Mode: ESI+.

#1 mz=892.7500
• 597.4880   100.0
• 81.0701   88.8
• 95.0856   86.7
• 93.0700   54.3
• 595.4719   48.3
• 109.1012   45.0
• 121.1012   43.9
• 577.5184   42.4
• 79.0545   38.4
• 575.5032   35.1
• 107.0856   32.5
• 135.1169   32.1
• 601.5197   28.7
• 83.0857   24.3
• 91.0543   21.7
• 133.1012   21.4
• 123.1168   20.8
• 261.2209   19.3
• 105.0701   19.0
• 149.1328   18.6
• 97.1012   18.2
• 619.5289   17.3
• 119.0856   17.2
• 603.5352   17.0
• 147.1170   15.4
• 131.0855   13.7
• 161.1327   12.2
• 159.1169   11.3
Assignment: Small ions: 161.1327 C12H17+, 159.1169 C12H15+, 149.1328 C11H17+, 147.1170 C11H15+, 135.1169 C10H15+, 133.1012 C10H13+, 131.0855 C10H11+, 123.1168 C9H15+, 121.1012 C9H13+, 119.0856 C9H11+, 109.1012 C8H13+, 107.0856 C8H11+, 105.0701 C8H9+, 97.1012 C7H13+, 95.0856 C7H11+, 93.0700 C7H9+, 91.0543 C7H7+, 83.0857 C6H11+, 81.0701 C6H9+, 79.0545 C6H7+. tR 21.8 min.

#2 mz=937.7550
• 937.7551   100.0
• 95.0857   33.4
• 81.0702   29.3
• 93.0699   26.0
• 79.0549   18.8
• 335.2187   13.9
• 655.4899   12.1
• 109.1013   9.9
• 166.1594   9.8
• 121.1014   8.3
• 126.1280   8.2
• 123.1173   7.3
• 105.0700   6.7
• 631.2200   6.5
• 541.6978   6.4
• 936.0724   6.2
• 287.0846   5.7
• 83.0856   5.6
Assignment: Tentative composition C57H102NaO8+. tR 21.8 min.
Fragment ions: 79.0549 = C6H7+; 81.0702 = C6H9+; 83.0856 = C6H11+; 93.0699 = C7H9+; 95.0857 = C7H11+; 105.0700 = C8H9+; 109.1013 = C8H13+; 121.1014 = C9H13+; 123.1173 = C9H15+; 335.2187 = C18H32NaO4+; 937.7551 = precursor

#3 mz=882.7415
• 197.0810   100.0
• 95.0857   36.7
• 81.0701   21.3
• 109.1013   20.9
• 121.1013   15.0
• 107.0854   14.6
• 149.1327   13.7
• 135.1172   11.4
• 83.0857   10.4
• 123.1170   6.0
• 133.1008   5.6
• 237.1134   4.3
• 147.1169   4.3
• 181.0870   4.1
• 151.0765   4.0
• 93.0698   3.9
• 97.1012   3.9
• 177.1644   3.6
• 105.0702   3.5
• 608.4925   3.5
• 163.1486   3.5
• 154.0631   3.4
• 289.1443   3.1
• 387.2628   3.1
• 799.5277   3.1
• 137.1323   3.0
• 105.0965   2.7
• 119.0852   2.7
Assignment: Small ions: 149.1327 C11H17+, 135.1172 C10H15+, 133.1008 C10H13+, 123.1170 C9H15+, 121.1013 C9H13+, 109.1013 C8H13+, 107.0854 C8H11+, 95.0857 C7H11+, 83.0857 C6H11+, 81.0701 C6H9+. tR 21.8 min.

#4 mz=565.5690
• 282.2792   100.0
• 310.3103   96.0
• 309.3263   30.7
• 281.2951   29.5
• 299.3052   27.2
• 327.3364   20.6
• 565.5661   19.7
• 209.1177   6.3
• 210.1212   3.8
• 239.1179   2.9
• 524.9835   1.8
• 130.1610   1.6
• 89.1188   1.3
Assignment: [M+H]+ of C36H72N2O2; a weak lead is N-[2-(hexadecanoylamino)ethyl]octadecanamide, CCCCCCCCCCCCCCCCCC(=O)NCCNC(=O)CCCCCCCCCCCCCCC or something close to it. Confidence 0.52. tR 21.8 min.
Fragment ions: 281.2951 = C18H37N2+; 282.2792 = C18H36NO+; 299.3052 = C18H39N2O+; 309.3263 = C20H41N2+; 310.3103 = C20H40NO+; 327.3364 = C20H43N2O+; 565.5661 = precursor
Chance of each structure for C36H72N2O2 [M+H]+: N-[2-(hexadecanoylamino)ethyl]octadecanamide, CCCCCCCCCCCCCCCCCC(=O)NCCNC(=O)CCCCCCCCCCCCCCC: 0.43; none of these: 0.57

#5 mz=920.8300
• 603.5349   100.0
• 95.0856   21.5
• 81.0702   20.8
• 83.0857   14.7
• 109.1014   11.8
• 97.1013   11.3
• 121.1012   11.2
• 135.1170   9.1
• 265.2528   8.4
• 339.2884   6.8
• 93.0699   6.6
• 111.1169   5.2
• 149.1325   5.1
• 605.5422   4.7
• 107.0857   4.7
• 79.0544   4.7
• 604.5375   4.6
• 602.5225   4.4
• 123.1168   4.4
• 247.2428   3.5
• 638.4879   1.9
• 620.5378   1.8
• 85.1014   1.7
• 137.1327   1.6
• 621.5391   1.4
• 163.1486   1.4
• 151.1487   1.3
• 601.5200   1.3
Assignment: C57H110NO7+; most likely C57H106O7 as [M+NH4]+. No structure assigned. A better scan would help confirm this. Confidence 0.74. tR 21.8 min.
Fragment ions: 79.0544 = C6H7+; 81.0702 = C6H9+; 83.0857 = C6H11+; 93.0699 = C7H9+; 95.0856 = C7H11+; 97.1013 = C7H13+; 107.0857 = C8H11+; 109.1014 = C8H13+; 111.1169 = C8H15+; 121.1012 = C9H13+; 123.1168 = C9H15+; 135.1170 = C10H15+; 149.1325 = C11H17+; 265.2528 = C18H33O+; 339.2884 = C21H39O3+; 603.5349 = C39H71O4+

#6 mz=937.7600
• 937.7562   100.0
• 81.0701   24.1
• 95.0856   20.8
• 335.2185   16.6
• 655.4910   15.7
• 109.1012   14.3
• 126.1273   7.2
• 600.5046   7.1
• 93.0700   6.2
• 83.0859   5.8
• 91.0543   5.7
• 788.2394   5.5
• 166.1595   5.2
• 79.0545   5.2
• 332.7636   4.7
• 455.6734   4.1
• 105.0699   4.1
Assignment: Small ions: 166.1595 C11H20N+, 126.1273 C8H16N+, 109.1012 C8H13+, 105.0699 C8H9+, 95.0856 C7H11+, 93.0700 C7H9+, 91.0543 C7H7+, 83.0859 C6H11+, 81.0701 C6H9+, 79.0545 C6H7+. tR 21.8 min.

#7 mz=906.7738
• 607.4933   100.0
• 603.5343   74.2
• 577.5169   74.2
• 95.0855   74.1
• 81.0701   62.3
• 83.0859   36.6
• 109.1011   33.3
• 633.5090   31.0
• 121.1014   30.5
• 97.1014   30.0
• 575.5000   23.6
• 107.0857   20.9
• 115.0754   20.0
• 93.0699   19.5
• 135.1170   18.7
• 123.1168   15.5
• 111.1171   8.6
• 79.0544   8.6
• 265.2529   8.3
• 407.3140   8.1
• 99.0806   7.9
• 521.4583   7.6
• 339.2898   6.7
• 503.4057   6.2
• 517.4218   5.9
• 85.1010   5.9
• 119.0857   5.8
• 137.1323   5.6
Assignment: Tentative composition C55H104NO8+. tR 21.9 min.
Fragment ions: 79.0544 = C6H7+; 81.0701 = C6H9+; 83.0859 = C6H11+; 85.1010 = C6H13+; 93.0699 = C7H9+; 95.0855 = C7H11+; 97.1014 = C7H13+; 99.0806 = C6H11O+; 107.0857 = C8H11+; 109.1011 = C8H13+; 111.1171 = C8H15+; 115.0754 = C6H11O2+; 119.0857 = C9H11+; 121.1014 = C9H13+; 123.1168 = C9H15+; 135.1170 = C10H15+; 137.1323 = C10H17+; 265.2529 = C18H33O+; 339.2898 = C21H39O3+; 407.3140 = C25H43O4+; 521.4583 = C33H61O4+; 575.5000 = C37H67O4+; 577.5169 = C37H69O4+; 603.5343 = C39H71O4+; 607.4933 = C37H67O6+; 633.5090 = C39H69O6+

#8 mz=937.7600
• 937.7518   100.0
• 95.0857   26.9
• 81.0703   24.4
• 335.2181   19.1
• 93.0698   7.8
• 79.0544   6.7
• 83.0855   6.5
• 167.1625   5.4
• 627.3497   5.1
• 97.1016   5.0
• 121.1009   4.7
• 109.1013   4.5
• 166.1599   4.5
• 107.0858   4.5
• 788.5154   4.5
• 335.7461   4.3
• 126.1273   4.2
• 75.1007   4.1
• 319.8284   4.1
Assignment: Small ions: 166.1599 C11H20N+, 126.1273 C8H16N+, 121.1009 C9H13+, 109.1013 C8H13+, 107.0858 C8H11+, 97.1016 C7H13+, 95.0857 C7H11+, 93.0698 C7H9+, 83.0855 C6H11+, 81.0703 C6H9+, 79.0544 C6H7+. tR 21.9 min.

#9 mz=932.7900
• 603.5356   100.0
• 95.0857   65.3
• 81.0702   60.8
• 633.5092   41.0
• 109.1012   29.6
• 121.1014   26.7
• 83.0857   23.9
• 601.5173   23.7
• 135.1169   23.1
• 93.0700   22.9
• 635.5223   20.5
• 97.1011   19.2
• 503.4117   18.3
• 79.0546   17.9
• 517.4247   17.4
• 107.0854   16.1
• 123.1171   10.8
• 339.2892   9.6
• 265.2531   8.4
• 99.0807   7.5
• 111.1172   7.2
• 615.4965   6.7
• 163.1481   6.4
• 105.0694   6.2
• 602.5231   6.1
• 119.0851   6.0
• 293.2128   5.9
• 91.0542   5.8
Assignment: Tentative composition C57H106NO8+. tR 21.9 min.
Fragment ions: 79.0546 = C6H7+; 81.0702 = C6H9+; 83.0857 = C6H11+; 91.0542 = C7H7+; 93.0700 = C7H9+; 95.0857 = C7H11+; 97.1011 = C7H13+; 99.0807 = C6H11O+; 105.0694 = C8H9+; 107.0854 = C8H11+; 109.1012 = C8H13+; 111.1172 = C8H15+; 119.0851 = C9H11+; 121.1014 = C9H13+; 123.1171 = C9H15+; 135.1169 = C10H15+; 163.1481 = C12H19+; 265.2531 = C18H33O+; 293.2128 = C18H29O3+; 339.2892 = C21H39O3+; 503.4117 = C32H55O4+; 517.4247 = C33H57O4+; 601.5173 = C39H69O4+; 603.5356 = C39H71O4+; 615.4965 = C39H67O5+; 633.5092 = C39H69O6+; 635.5223 = C39H71O6+

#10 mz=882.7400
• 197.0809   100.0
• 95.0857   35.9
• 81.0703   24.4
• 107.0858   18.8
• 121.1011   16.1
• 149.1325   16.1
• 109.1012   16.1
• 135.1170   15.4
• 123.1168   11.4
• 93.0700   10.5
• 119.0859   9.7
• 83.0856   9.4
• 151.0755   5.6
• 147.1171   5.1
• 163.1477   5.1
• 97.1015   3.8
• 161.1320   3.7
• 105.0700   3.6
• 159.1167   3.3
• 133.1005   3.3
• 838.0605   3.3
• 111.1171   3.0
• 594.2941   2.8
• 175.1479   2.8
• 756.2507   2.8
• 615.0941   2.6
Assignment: [M+NH4]+ of C59H92O4, probably Ubiquinol, COc1c(O)c(C)c(CC=C(C)CCC=C(C)CCC=C(C)CCC=C(C)CCC=C(C)CCC=C(C)CCC=C(C)CCC=C(C)CCC=C(C)CCC=C(C)C)c(O)c1OC. Confidence 0.72. tR 21.9 min.
Fragment ions: 81.0703 = C6H9+; 83.0856 = C6H11+ from *CCC=C(C)C; 93.0700 = C7H9+; 95.0857 = C7H11+; 107.0858 = C8H11+; 109.1012 = C8H13+; 119.0859 = C9H11+; 121.1011 = C9H13+; 123.1168 = C9H15+ from *C=C(C)CCC=C(C)C; 135.1170 = C10H15+; 147.1171 = C11H15+; 149.1325 = C11H17+; 151.0755 = C9H11O2+; 163.1477 = C12H19+; 197.0809 = C10H13O4+ from *Cc1c(C)c(O)c(OC)c(OC)c1O
Chance of each structure for C59H92O4 [M+NH4]+: Ubiquinol, COc1c(O)c(C)c(CC=C(C)CCC=C(C)CCC=C(C)CCC=C(C)CCC=C(C)CCC=C(C)CCC=C(C)CCC=C(C)CCC=C(C)CCC=C(C)C)c(O)c1OC: 0.72; none of these: 0.28

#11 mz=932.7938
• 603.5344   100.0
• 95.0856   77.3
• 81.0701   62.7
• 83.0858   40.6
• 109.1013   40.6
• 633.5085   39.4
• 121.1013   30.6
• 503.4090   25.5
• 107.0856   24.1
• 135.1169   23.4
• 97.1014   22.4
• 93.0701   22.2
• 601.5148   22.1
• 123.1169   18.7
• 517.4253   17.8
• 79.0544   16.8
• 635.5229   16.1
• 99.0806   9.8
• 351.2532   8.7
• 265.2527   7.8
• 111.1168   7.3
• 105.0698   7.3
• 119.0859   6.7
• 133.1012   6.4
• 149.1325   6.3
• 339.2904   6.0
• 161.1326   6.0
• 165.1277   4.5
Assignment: Tentative composition C57H106NO8+. tR 21.9 min.
Fragment ions: 79.0544 = C6H7+; 81.0701 = C6H9+; 83.0858 = C6H11+; 93.0701 = C7H9+; 95.0856 = C7H11+; 97.1014 = C7H13+; 99.0806 = C6H11O+; 105.0698 = C8H9+; 107.0856 = C8H11+; 109.1013 = C8H13+; 111.1168 = C8H15+; 119.0859 = C9H11+; 121.1013 = C9H13+; 123.1169 = C9H15+; 133.1012 = C10H13+; 135.1169 = C10H15+; 149.1325 = C11H17+; 161.1326 = C12H17+; 165.1277 = C11H17O+; 265.2527 = C18H33O+; 339.2904 = C21H39O3+; 351.2532 = C21H35O4+; 503.4090 = C32H55O4+; 517.4253 = C33H57O4+; 603.5344 = C39H71O4+; 633.5085 = C39H69O6+; 635.5229 = C39H71O6+

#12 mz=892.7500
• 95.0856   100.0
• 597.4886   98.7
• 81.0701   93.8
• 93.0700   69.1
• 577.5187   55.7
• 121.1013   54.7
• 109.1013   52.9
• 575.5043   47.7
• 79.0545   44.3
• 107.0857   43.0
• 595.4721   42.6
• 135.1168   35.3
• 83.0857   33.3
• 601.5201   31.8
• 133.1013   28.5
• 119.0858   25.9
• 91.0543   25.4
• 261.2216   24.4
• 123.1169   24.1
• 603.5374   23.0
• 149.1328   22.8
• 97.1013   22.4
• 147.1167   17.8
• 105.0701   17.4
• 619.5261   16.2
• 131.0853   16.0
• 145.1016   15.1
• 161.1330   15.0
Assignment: Small ions: 161.1330 C12H17+, 149.1328 C11H17+, 147.1167 C11H15+, 145.1016 C11H13+, 135.1168 C10H15+, 133.1013 C10H13+, 131.0853 C10H11+, 123.1169 C9H15+, 121.1013 C9H13+, 119.0858 C9H11+, 109.1013 C8H13+, 107.0857 C8H11+, 105.0701 C8H9+, 97.1013 C7H13+, 95.0856 C7H11+, 93.0700 C7H9+, 91.0543 C7H7+, 83.0857 C6H11+, 81.0701 C6H9+, 79.0545 C6H7+. tR 21.9 min.

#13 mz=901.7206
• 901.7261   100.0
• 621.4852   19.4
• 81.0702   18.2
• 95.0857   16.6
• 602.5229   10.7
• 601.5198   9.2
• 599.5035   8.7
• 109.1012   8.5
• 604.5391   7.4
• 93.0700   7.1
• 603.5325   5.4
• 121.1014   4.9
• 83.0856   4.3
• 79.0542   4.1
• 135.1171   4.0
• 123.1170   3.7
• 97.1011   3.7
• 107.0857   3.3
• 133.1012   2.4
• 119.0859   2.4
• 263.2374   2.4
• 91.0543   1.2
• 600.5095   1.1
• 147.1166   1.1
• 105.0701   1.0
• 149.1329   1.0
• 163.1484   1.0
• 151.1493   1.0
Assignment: Tentative composition C57H98NaO6+. tR 21.9 min.
Fragment ions: 79.0542 = C6H7+; 81.0702 = C6H9+; 83.0856 = C6H11+; 91.0543 = C7H7+; 93.0700 = C7H9+; 95.0857 = C7H11+; 97.1011 = C7H13+; 105.0701 = C8H9+; 107.0857 = C8H11+; 109.1012 = C8H13+; 119.0859 = C9H11+; 121.1014 = C9H13+; 123.1170 = C9H15+; 133.1012 = C10H13+; 135.1171 = C10H15+; 147.1166 = C11H15+; 149.1329 = C11H17+; 151.1493 = C11H19+; 163.1484 = C12H19+; 263.2374 = C18H31O+; 901.7261 = precursor

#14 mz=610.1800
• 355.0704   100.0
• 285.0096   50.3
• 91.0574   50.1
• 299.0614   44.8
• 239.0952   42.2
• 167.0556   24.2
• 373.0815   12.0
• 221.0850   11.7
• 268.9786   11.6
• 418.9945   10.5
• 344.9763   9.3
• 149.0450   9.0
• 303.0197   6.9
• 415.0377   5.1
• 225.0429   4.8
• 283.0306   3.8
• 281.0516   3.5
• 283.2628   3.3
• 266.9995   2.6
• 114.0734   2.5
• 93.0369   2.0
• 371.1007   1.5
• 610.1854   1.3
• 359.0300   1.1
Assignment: Reads as siloxane background ion. Confidence 0.95. tR 21.9 min.

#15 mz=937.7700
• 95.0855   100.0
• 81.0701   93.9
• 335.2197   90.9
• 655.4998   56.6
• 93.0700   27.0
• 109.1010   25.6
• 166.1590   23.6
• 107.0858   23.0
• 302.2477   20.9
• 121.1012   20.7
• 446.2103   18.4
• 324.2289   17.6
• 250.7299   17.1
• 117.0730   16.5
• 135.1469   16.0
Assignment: Small ions: 166.1590 C11H20N+, 121.1012 C9H13+, 109.1010 C8H13+, 107.0858 C8H11+, 95.0855 C7H11+, 93.0700 C7H9+, 81.0701 C6H9+. tR 21.9 min.

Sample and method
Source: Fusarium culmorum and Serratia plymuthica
Acquired on: Q-Exactive
Preparation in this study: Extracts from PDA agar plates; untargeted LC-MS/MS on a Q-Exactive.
Medium: PDA agar
Treatment: co-culture interaction zone
Dataset: Fusarium - Serratia Interaction
